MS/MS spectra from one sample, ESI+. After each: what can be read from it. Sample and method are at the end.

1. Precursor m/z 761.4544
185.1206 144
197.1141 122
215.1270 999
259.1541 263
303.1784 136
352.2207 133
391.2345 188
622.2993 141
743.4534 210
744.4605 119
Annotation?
C35H69O17+; most likely C35H68O17 as [M+H]+. No structure assigned. This scan alone may not settle the call. It comes off at 4.0 min.
Candidates for C35H68O17 [M+H]+, with the chance of each: O=C(O)CCCCCCCC(=O)OCCOCCOCCOCCOCCOCCOCCOCCOCCOCCOCCOCCOCCO (in silico) (0.15) | something else (0.85)
Peak formulas, by exact mass: 303.1784 C15H27O6+ | 259.1541 C13H23O5+ | 215.1270 C11H19O4+

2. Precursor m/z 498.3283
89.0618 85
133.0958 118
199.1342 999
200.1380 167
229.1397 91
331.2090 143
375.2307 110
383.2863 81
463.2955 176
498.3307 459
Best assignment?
Tentative composition C23H48NO10+. This scan alone may not settle the call. It comes off at 4.0 min.
Peak formulas, by exact mass: 498.3307 precursor | 199.1342 C14H17N+•

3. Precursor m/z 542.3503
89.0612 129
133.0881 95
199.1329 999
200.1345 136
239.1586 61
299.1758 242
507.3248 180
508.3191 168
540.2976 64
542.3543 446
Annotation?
Tentative composition C25H52NO11+. This scan alone may not settle the call. It comes off at 4.1 min.
Peak formulas, by exact mass: 542.3543 precursor | 199.1329 C11H19O3+

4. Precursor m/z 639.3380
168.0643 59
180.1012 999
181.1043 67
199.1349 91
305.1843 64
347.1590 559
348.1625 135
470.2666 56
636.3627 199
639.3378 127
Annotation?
C34H47N4O8+; most likely C34H46N4O8 as [M+H]+. No structure assigned. It comes off at 4.1 min.
Peak formulas, by exact mass: 639.3378 precursor | 347.1590 C18H23N2O5+ | 305.1843 C17H25N2O3+ | 180.1012 C10H14NO2+ | 168.0643 C8H10NO3+

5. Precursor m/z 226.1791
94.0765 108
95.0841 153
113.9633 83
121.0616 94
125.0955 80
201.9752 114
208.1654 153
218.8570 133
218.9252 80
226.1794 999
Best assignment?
Tentative composition C13H24NO2+. This scan alone may not settle the call. It comes off at 4.1 min.

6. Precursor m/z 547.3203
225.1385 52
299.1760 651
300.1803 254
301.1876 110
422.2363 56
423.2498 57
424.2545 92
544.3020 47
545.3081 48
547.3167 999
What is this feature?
Formula candidates: C30H47N2O5S+ (77% of fragment height). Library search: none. It comes off at 4.1 min.

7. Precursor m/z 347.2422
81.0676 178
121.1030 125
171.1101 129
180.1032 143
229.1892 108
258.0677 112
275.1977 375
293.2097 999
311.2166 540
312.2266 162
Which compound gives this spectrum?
C18H35O6+; most likely C18H34O6 as [M+H]+. No structure assigned. It comes off at 4.0 min.

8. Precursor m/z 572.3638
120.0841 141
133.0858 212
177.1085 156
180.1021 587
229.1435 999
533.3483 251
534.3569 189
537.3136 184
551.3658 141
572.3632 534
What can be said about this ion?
Tentative composition C26H54NO12+. This scan alone may not settle the call. It comes off at 4.1 min.

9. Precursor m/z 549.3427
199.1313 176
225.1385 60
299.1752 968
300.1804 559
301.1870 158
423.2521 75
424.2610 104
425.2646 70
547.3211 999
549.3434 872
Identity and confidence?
C32H45N4O4+; most likely C32H44N4O4 as [M+H]+. No structure assigned. This scan alone may not settle the call. It comes off at 4.1 min.
Peak formulas, by exact mass: 549.3434 precursor | 423.2521 C27H35O4+ loss of C5H10N4 | 301.1870 C13H25N4O4+ | 300.1804 C13H24N4O4+• | 299.1752 C18H23N2O2+ | 225.1385 C15H17N2+

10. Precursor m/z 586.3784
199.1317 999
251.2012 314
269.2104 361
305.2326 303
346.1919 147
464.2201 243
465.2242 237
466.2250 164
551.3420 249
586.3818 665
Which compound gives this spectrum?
C27H56NO12+; most likely C27H52O12 as [M+NH4]+. No structure assigned. This scan alone may not settle the call. It comes off at 4.1 min.
Peak formulas, by exact mass: 586.3818 precursor | 551.3420 C27H51O11+ loss of H2O + NH3 | 305.2326 C16H33O5+ | 269.2104 C16H29O3+ | 251.2012 C16H27O2+ | 199.1317 C11H19O3+

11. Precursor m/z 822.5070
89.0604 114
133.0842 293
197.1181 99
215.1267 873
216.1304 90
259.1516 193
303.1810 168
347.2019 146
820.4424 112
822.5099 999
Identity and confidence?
C37H76NO18+; most likely C37H72O18 as [M+NH4]+. No structure assigned. This scan alone may not settle the call. It comes off at 4.0 min.
Candidates for C37H72O18 [M+NH4]+, with the chance of each: O=C(O)CCCCCCCC(=O)OCCOCCOCCOCCOCCOCCOCCOCCOCCOCCOCCOCCOCCOCCO (in silico) (0.16) | something else (0.84)
Peak formulas, by exact mass: 822.5099 precursor | 347.2019 C24H27O2+ | 303.1810 C15H27O6+ | 215.1267 C11H19O4+ | 89.0604 C4H9O2+

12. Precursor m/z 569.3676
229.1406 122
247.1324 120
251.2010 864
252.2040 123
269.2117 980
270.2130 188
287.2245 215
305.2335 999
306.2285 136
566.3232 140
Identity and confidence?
Formula: undetermined. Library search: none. It comes off at 4.1 min.

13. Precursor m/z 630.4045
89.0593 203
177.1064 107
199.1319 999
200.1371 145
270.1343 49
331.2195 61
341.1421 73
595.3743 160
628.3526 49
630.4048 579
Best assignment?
C29H60NO13+; most likely C29H56O13 as [M+NH4]+. No structure assigned. This scan alone may not settle the call. It comes off at 4.1 min.
Peak formulas, by exact mass: 630.4048 precursor | 341.1421 C13H25O10+ | 270.1343 C13H20NO5+ | 199.1319 C11H19O3+ | 89.0593 C4H9O2+

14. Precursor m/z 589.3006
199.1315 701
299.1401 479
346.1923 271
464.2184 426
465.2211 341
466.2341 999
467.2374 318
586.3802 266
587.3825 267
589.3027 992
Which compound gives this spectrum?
Tentative composition C33H41N4O6+. It comes off at 4.1 min.
Candidates for C33H40N4O6 [M+H]+, with the chance of each: CCC1=C(C)C(C=c2[nH]c(=Cc3[nH]c(CC4NC(=O)C(C)=C4CC)c(C)c3CCC(=O)O)c(CCC(=O)O)c2C)=NC1=O (0.30) | something else (0.70)
Peak formulas, by exact mass: 589.3027 precursor | 299.1401 C17H19N2O3+ | 199.1315 C11H19O3+

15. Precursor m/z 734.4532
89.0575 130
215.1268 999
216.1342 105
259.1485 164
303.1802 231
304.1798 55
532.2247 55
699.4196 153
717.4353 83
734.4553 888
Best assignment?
C33H68NO16+; most likely C33H64O16 as [M+NH4]+. No structure assigned. This scan alone may not settle the call. It comes off at 4.0 min.
Candidates for C33H64O16 [M+NH4]+, with the chance of each: O=C(O)CCCCCCCC(=O)OCCOCCOCCOCCOCCOCCOCCOCCOCCOCCOCCOCCO (in silico) (0.16) | something else (0.84)
Peak formulas, by exact mass: 734.4553 precursor | 303.1802 C15H27O6+ | 259.1485 C20H19+ | 215.1268 C11H19O4+

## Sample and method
Sample origin: Homo sapiens
Instrument: maXis
Study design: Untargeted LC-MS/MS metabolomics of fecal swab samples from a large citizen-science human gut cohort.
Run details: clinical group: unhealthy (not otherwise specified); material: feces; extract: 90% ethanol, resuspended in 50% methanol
Data set: AmericanGut3K dataset
